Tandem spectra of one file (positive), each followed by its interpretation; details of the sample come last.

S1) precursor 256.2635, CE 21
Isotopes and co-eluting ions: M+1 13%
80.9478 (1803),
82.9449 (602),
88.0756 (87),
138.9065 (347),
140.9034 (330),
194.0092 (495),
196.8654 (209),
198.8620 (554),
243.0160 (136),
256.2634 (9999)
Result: Ion formula probably C16H34NO+. This ion alone may not settle the call. Elutes at 107 s.

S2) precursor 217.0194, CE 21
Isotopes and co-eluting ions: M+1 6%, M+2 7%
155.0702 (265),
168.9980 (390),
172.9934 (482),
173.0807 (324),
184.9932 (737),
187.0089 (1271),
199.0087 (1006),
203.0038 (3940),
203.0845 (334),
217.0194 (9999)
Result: Losses from the precursor: H2O to 199.0087, CH2O to 187.0089, CH4O to 184.9932. Tentative formulas, best first: C7H10N2O2PS+ (score 0.32, explains 71%); C5H13O5S2+ (score 0.25, explains 64%). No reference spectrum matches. Elutes at 107 s.

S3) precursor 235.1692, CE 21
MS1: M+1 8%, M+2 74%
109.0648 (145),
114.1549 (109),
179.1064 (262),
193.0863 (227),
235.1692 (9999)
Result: C15H23O2+; most likely C15H22O2 as [M+H]+. No structure assigned. Confidence 0.74. Elutes at 108 s.
Ranked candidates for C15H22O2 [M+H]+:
  3,5-Ditert-butyl-4-hydroxybenzaldehyde, CC(C)(C)c1cc(C=O)cc(C(C)(C)C)c1O 0.14
  CCCCCCCC(=O)Oc1ccc(C)cc1 0.04
  other 0.82
Fragment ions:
  109.0648 C7H9O+
  179.1064 C11H15O2+ (C4H8 lost)
  235.1692 C15H23O2+ precursor

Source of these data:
Organism: Homo sapiens; human cytomegalovirus
Mass spectrometer: Thermo Orbitrap Exploris 240
This injection: strain: primary human foreskin fibroblasts (HFF); material: cultured primary fibroblast cells; treatment: HCMV infection with phosphonoacetic acid; time: 72 hours post infection; method: positive mode, reversed phase C18; dose: 100 ug/mL
Project: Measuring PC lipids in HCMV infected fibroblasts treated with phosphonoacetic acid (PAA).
